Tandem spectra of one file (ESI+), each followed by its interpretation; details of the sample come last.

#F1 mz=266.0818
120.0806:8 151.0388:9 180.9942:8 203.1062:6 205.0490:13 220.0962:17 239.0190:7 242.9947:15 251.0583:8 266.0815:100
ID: No formula scored well. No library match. Retention time: 2.8 min.

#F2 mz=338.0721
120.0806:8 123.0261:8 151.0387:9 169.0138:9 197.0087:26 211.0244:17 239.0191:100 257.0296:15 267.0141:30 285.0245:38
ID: Fragments with one fitting formula: 120.0806 C8H10N+. Ranked ion formulas (unconfirmed): C12H20NO6S2+ 0.31. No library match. Retention time: 2.8 min.

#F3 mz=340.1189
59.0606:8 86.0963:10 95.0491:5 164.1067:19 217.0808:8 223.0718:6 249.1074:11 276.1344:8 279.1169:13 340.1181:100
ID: Fragments with one fitting formula: 95.0491 C6H7O+, 86.0963 C5H12N+, 59.0606 C2H7N2+. No formula scored well. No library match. Retention time: 3.3 min.

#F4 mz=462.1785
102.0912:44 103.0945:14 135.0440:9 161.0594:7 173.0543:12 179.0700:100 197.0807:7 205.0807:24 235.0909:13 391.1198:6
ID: Fragments with one fitting formula: 102.0912 C5H12NO+. No formula scored well. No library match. Retention time: 3.3 min.

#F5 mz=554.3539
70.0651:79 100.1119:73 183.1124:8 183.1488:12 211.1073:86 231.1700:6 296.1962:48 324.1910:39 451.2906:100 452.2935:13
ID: Ion formula probably C27H48N5O7+. Retention time: 3.8 min.
Fragment ions: 70.0651 = C4H8N+ | 100.1119 = C6H14N+ | 183.1124 = C9H15N2O2+ | 183.1488 = C10H19N2O+ | 211.1073 = C10H15N2O3+ | 231.1700 = C11H23N2O3+ | 296.1962 = C15H26N3O3+ | 324.1910 = C16H26N3O4+ | 451.2906 = C23H39N4O5+

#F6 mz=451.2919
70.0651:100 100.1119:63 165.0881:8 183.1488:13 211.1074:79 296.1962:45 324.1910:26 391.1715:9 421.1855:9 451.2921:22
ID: Fragments with one fitting formula: 100.1119 C6H14N+, 70.0651 C4H8N+. No formula scored well. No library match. Retention time: 3.9 min.

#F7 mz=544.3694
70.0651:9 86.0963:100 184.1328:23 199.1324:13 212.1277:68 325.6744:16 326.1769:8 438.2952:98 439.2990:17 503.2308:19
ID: Ion formula probably C26H50N5O7+. This ion alone may not settle the call. Retention time: 4.4 min.
Fragment ions: 70.0651 = C4H8N+ | 86.0963 = C5H12N+ | 184.1328 = C10H18NO2+ | 199.1324 = C11H19O3+ | 212.1277 = C11H18NO3+ | 438.2952 = C23H40N3O5+

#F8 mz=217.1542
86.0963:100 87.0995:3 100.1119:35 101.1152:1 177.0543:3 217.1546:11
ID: Likely formula C10H20N2O3 ([M+H]+, ion C10H21N2O3+). Class: Carboxylic acids and derivatives. Retention time: 4.6 min.
Fragment ions: 86.0963 = C5H12N+ | 100.1119 = C6H14N+ | 217.1546 = precursor

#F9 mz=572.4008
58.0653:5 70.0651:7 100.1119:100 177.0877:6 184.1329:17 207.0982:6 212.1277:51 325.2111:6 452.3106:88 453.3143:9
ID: Ion formula probably C28H54N5O7+. Retention time: 4.9 min.
Ranked candidates for C28H50N4O7 [M+NH4]+: 0.38 Epoxomicin, CCC(C)C(NC(=O)C(C(C)CC)N(C)C(C)=O)C(=O)NC(C(=O)NC(CC(C)C)C(=O)C1(C)CO1)C(C)O | 0.62 not listed
Fragment ions: 58.0653 = C3H8N+ | 70.0651 = C4H8N+ | 100.1119 = C6H14N+ | 177.0877 = C6H13N2O4+ | 184.1329 = C10H18NO2+ | 207.0982 = C7H15N2O5+ | 212.1277 = C11H18NO3+ | 325.2111 = C17H29N2O4+ | 452.3106 = C24H42N3O5+

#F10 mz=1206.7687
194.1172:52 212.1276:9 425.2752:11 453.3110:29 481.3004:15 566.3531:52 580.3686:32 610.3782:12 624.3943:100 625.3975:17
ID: No formula scored well. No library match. Retention time: 5.1 min.

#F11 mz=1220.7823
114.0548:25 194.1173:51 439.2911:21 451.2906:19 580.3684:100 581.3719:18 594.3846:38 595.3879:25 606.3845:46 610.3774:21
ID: Fragments with one fitting formula: 114.0548 C5H8NO2+. No formula scored well. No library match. Retention time: 5.5 min.

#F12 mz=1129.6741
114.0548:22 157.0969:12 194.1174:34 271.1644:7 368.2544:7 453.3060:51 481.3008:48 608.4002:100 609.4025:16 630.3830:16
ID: Fragments with one fitting formula: 157.0969 C7H13N2O2+, 114.0548 C5H8NO2+. No formula scored well. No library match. Retention time: 6.0 min.

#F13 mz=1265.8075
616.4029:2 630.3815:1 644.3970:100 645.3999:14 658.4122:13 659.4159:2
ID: Composition C64H110N10NaO14+; not identified further. This ion alone may not settle the call. Much of the strong signal is not assigned to this ion. Retention time: 6.1 min.

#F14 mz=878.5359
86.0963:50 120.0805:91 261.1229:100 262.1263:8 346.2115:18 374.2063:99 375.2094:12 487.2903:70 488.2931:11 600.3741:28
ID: Fragments with one fitting formula: 120.0805 C8H10N+, 86.0963 C5H12N+. No formula scored well. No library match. Retention time: 6.3 min.

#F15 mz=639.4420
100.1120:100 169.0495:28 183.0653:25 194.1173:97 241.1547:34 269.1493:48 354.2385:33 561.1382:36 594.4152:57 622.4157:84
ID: Ion formula probably C32H59N6O7+. Retention time: 6.4 min.
Ranked candidates for C32H55N5O7 [M+NH4]+: 0.38 Homodestcardin, CCC(C)C1NC(=O)C2C(C)CCN2C(=O)C(CC(C)C)OC(=O)CCNC(=O)C(C)N(C)C(=O)C(C(C)CC)N(C)C1=O | 0.07 CCC(C)C1(C)NC(=O)C2(C)CCCN2C(=O)C(CC(C)C)OC(=O)CCNC(=O)C(C)N(C)C(=O)C(C(C)C)N(C)C1=O | 0.55 not listed
Fragment ions: 100.1120 = C6H14N+ | 169.0495 = C8H9O4+ | 194.1173 = C11H16NO2+ | 241.1547 = C12H21N2O3+ | 269.1493 = C13H21N2O4+ | 354.2385 = C18H32N3O4+ | 622.4157 = C32H56N5O7+

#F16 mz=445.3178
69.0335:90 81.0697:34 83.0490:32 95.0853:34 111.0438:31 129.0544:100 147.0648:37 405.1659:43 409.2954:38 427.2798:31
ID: Fragments with one fitting formula: 147.0648 C6H11O4+, 129.0544 C6H9O3+, 111.0438 C6H7O2+, 95.0853 C7H11+, 83.0490 C5H7O+, 81.0697 C6H9+, 69.0335 C4H5O+. No formula scored well. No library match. Retention time: 6.7 min.

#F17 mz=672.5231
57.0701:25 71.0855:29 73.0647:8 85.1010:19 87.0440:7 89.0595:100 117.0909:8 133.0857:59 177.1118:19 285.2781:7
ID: [M+NH4]+ of C34H70O11; a weak lead is CCCCCCCCCCCCCCOCCOCCOCCOCCOCCOCCOCCOCCOCCOCCO or something close to it. Class: Organooxygen compounds. Retention time: 8.0 min.
Ranked candidates for C34H70O11 [M+NH4]+: 0.59 CCCCCCCCCCCCCCOCCOCCOCCOCCOCCOCCOCCOCCOCCOCCO | 0.41 not listed
Fragment ions: 57.0701 = C4H9+ | 71.0855 = C5H11+ | 73.0647 = C4H9O+ | 85.1010 = C6H13+ | 87.0440 = C4H7O2+ | 89.0595 = C4H9O2+ | 117.0909 = C6H13O2+ | 133.0857 = C6H13O3+ | 177.1118 = C8H17O4+ | 285.2781 = C18H37O2+

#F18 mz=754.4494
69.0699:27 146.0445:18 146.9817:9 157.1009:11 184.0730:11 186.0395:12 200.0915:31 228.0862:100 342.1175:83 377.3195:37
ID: Fragments with one fitting formula: 157.1009 C12H13+, 146.0445 C5H8NO4+, 69.0699 C5H9+. Ranked ion formulas (unconfirmed): C43H64NO10+ 0.11. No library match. Retention time: 8.5 min.

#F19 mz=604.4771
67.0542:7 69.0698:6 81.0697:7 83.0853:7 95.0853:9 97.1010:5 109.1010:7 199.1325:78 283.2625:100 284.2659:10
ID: Ion formula probably C33H66NO8+. Class: Fatty Acyls. Retention time: 9.4 min.
Ranked candidates for C33H62O8 [M+NH4]+: 0.48 PM-toxin B, CCCCCC(O)CC(=O)CCCCCC(O)CC(=O)CCCCCC(O)CC(=O)CCCCCC(O)CC(C)O | 0.52 not listed
Fragment ions: 67.0542 = C5H7+ | 69.0698 = C5H9+ | 81.0697 = C6H9+ | 83.0853 = C6H11+ | 95.0853 = C7H11+ | 97.1010 = C7H13+ | 109.1010 = C8H13+ | 199.1325 = C11H19O3+ | 283.2625 = C18H35O2+

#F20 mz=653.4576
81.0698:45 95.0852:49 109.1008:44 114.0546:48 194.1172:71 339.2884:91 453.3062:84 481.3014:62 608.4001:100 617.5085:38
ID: Neutral losses: C2H7N to 608.4001. Fragments with one fitting formula: 114.0546 C5H8NO2+, 109.1008 C8H13+, 95.0852 C7H11+, 81.0698 C6H9+. Ranked ion formulas (unconfirmed): C32H65N2O11+ 0.14. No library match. Retention time: 10.7 min.

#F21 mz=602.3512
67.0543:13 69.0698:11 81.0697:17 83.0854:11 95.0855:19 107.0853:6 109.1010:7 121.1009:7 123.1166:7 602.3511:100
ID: [M+Na]+ of C29H49N5O7; probably destruxin B2, CC(C)CC1OC(=O)CCNC(=O)C(C)N(C)C(=O)C(C(C)C)N(C)C(=O)C(C(C)C)NC(=O)C2CCCN2C1=O or a near isomer. Class: Peptidomimetics. This ion alone may not settle the call. Retention time: 11.6 min.
Fragment ions: 67.0543 = C5H7+ | 69.0698 = C5H9+ | 81.0697 = C6H9+ | 83.0854 = C6H11+ | 95.0855 = C7H11+ | 107.0853 = C8H11+ | 109.1010 = C8H13+ | 121.1009 = C9H13+ | 123.1166 = C9H15+ | 602.3511 = precursor

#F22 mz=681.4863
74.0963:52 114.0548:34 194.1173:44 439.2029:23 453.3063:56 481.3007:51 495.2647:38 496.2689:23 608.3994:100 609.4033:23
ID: Ion formula probably C35H65N6O7+. Retention time: 12.0 min.
Fragment ions: 74.0963 = C4H12N+ | 114.0548 = C5H8NO2+ | 194.1173 = C11H16NO2+ | 453.3063 = C23H41N4O5+ | 481.3007 = C24H41N4O6+ | 608.3994 = C31H54N5O7+

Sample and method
Organism or sample type: Alternaria
Acquired on: Q Exactive
Preparation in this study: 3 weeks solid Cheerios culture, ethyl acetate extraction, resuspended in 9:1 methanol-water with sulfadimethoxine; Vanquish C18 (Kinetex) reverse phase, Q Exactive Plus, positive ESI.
Time: 3 weeks
Material: fungal culture extract
Extract: ethyl acetate
Method: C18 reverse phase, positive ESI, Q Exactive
Dataset: Chemical and Genetic Fungal Diversity
Accession: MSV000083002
